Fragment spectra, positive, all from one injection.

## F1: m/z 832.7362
strong (>30%): 832.7364 [C52H98NO6+ (precursor)]
medium (5-30%): 496.4420 521.4537 [C33H61O4+] 522.4583 535.4707 [C34H63O4+] 537.4857 [C34H65O4+] 550.4896 559.4697 [C36H63O4+] 561.4855 [C36H65O4+] 573.4863 [C37H65O4+] 575.5012 [C37H67O4+] 578.5191 795.7247
weak (<5%): 495.4390 [C31H59O4+] 524.4749 533.4535 [C34H61O4+] 549.4867 [C35H65O4+] 815.7094 [C52H95O6+ (loss of NH3)]
Interpretation: The ion is C52H98NO6+. Likely class: Glycerolipids. Estimated probability 0.95. Retention 10.1 min.

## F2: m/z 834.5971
strong (>30%): 184.0714 [C9H12O4+•] 264.2673 [C18H34N+] 413.2650 632.6281 803.6785 834.5947 [C48H85NO8P+ (precursor)]
medium (5-30%): 185.0742 282.2798 [C18H36NO+] 355.0685 356.0777 614.6254 [C42H80NO+] 710.3803 711.3901 751.5663 [C47H78NO4P+•] 751.6453 751.7612 803.5384
weak (<5%): 632.4994 [C35H71NO6P+]
Interpretation: Tentatively the lipid PC 40:6 (C48H84NO8P, [M+H]+). A better scan would help confirm this. Estimated probability 0.69. Retention 9.0 min.

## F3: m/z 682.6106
strong (>30%): 369.3503 [C27H45+]
medium (5-30%): 135.1158 [C10H15+] 161.1308 297.2389 367.3317 665.5781 682.6061 [C45H80NO3+ (precursor)]
weak (<5%): 147.1161 [C11H15+] 149.1316 [C11H17+] 259.2408 [C19H31+] 385.3407
Interpretation: Likely the lipid CE 18:2;O (C45H76O3, [M+NH4]+). A better scan would help confirm this. Estimated probability 0.75. Retention 9.9 min.

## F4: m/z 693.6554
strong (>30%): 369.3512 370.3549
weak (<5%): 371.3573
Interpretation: Best ion formula, uncertain: C48H85O2+. Retention 10.8 min.

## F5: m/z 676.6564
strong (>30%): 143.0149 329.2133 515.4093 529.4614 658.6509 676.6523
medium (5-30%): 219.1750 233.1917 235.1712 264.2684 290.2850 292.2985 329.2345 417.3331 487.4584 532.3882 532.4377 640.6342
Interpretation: Best ion formula, uncertain: C44H86NO3+. A better scan would help confirm this. Some main peaks are unassigned, so the spectrum may be mixed. Retention 9.0 min.

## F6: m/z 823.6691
strong (>30%): 739.6342 780.5447 823.6625 [C46H93N2NaO6P+ (precursor)]
medium (5-30%): 369.3505 413.2669 478.3835 579.5317 604.6033 [C40H78NO2+] 694.5438 694.6746 706.5722 764.5856 [C43H84NNaO6P+ (loss of C3H9N)] 780.6248 [C44H88NNaO6P+ (loss of C2H5N)]
weak (<5%): 640.5961 706.6713 780.6784
Interpretation: Ion C46H93N2NaO6P+, likely [M+Na]+ of C46H93N2O6P; structure open. A better scan would help confirm this. Estimated probability 0.76. Retention 8.7 min.

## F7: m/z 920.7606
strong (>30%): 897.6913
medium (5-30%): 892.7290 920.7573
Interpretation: Best ion formula, uncertain: C59H100NO6+. The selected precursor is its M+2 isotope peak. Retention 9.8 min.

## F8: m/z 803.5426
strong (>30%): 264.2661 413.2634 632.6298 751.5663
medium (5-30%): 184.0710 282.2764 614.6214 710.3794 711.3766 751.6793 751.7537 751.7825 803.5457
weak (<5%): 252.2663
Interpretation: Best ion formula, uncertain: C48H76NaO8+. Some main peaks are unassigned, so the spectrum may be mixed. Retention 9.0 min.

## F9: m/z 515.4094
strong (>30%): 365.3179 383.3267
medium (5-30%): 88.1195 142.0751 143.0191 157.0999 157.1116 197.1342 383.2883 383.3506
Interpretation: Best ion formula, uncertain: C33H55O4+. Some main peaks are unassigned, so the spectrum may be mixed. Retention 9.6 min.

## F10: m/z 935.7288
strong (>30%): 901.6844 935.7291 [C57H100NaO8+ (precursor)]
medium (5-30%): 842.6082 901.7491
weak (<5%): 369.3509 [C27H45+] 698.6064 900.7123
Interpretation: Best ion formula, uncertain: C57H100NaO8+. Retention 8.7 min.

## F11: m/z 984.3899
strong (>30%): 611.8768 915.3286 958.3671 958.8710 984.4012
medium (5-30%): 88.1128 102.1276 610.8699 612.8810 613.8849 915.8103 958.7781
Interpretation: By mass alone: 102.1276 C6H16N+, 88.1128 C5H14N+. Formula: undetermined. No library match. Retention 10.5 min.

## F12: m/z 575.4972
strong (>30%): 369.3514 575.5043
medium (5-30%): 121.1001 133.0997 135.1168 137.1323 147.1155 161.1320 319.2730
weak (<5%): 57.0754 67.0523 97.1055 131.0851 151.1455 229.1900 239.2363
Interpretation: By mass alone: 161.1320 C12H17+, 137.1323 C10H17+, 135.1168 C10H15+, 131.0851 C10H11+, 121.1001 C9H13+. Formula: undetermined. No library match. Retention 10.5 min.

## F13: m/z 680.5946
strong (>30%): 149.0222 [C8H5O3+] 369.3493 [C27H45+] 391.2834
medium (5-30%): 147.1156 [C11H15+] 167.0326 191.0679 209.0803 243.2104 [C18H27+] 277.2148 [C18H29O2+] 279.1596 [C19H21NO+•] 295.2252 [C18H31O3+] 495.2620 663.4136 663.4473 663.5639 680.6001 [C45H78NO3+ (precursor)]
weak (<5%): 607.3932
Interpretation: Ion C45H78NO3+, likely [M+NH4]+ of C45H74O3; structure open. Estimated probability 0.74. Retention 9.9 min.

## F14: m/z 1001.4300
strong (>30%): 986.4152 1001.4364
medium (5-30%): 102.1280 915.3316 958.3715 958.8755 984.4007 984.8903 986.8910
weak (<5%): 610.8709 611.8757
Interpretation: Mass differences fit NH3 to 984.4007. By mass alone: 102.1280 C6H16N+. Formula: undetermined. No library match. Retention 10.5 min.

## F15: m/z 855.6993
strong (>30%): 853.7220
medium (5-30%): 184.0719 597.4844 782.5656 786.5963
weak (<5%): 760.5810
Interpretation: Best ion formula, uncertain: C50H97NO7P+. The selected precursor is its M+1 isotope peak. Retention 9.1 min.

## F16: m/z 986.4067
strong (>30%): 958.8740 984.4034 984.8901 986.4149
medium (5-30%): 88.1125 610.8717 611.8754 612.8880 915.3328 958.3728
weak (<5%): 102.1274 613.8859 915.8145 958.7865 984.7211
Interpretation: Mass differences fit C2H4 to 958.3728. By mass alone: 102.1274 C6H16N+, 88.1125 C5H14N+. Formula: undetermined. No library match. Retention 10.5 min.

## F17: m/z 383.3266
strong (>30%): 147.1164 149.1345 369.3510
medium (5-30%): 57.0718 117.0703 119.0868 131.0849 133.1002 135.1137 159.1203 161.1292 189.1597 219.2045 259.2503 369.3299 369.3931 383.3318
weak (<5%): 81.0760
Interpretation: By mass alone: 147.1164 C11H15+, 133.1002 C10H13+, 131.0849 C10H11+, 117.0703 C9H9+. Formula: undetermined. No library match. Retention 8.6 min.

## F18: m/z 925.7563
strong (>30%): 573.4845 810.5978 880.7100 [C56H96O7+•] 884.7444 [C56H100O7+•] 925.7680 [C57H101N2O7+ (precursor)]
medium (5-30%): 184.0717 478.3862 [C29H52NO4+] 575.4999 579.5345 [C37H71O4+] 808.5837 867.6997 [C55H95O7+ (loss of C2H6N2)]
weak (<5%): 601.5129 [C34H69N2O6+]
Interpretation: Best ion formula, uncertain: C57H101N2O7+. This ion alone may not settle the call. Estimated probability 0.65. Retention 9.6 min.

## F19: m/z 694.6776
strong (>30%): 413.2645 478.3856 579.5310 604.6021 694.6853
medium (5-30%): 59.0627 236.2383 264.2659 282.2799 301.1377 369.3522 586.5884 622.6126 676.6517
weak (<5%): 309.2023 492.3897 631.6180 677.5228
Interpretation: Reads as inorganic or metal-containing ion. A better scan would help confirm this. Estimated probability 0.78. Retention 8.7 min.

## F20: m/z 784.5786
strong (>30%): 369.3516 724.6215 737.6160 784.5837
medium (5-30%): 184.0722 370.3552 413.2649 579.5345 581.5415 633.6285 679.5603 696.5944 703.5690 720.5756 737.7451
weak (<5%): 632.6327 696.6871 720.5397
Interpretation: Best ion formula, uncertain: C44H83NO8P+. A better scan would help confirm this. Retention 8.9 min.

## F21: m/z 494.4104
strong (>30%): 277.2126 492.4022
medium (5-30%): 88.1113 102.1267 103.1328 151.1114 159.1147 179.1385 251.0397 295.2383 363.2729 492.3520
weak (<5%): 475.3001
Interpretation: By mass alone: 102.1267 C6H16N+, 88.1113 C5H14N+. Formula: undetermined. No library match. Retention 9.5 min.

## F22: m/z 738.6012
strong (>30%): 369.3511 [C27H45+] 670.6091
medium (5-30%): 606.6147 624.6266 738.6107
Interpretation: Best ion formula, uncertain: C47H80NO5+. Estimated probability 0.74. Retention 8.6 min.

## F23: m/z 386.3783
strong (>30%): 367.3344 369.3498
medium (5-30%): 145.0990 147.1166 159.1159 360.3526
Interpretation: Mass differences fit NH3 to 369.3498. Formula candidates: C27H48N+ (49% of fragment height). Top candidate: [M+H]+ of C27H47N. Under C27H48N+: main product ions: 369.3498 C27H45+, 159.1159 C12H15+, 147.1166 C11H15+. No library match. Retention 9.3 min.

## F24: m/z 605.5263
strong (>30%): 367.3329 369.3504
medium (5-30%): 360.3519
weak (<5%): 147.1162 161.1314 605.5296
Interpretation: Formula candidates: C37H69N2O4+ (90% of fragment height). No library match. Retention 9.3 min.

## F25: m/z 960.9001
strong (>30%): 881.7495 946.8746 [C60H116NO6+ (loss of CH2)] 960.8909 [C61H118NO6+ (precursor)]
medium (5-30%): 102.1279
Interpretation: Best ion formula, uncertain: C61H118NO6+. Estimated probability 0.80. Retention 10.7 min.

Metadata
Sample origin: Homo sapiens
Material: plasma
Data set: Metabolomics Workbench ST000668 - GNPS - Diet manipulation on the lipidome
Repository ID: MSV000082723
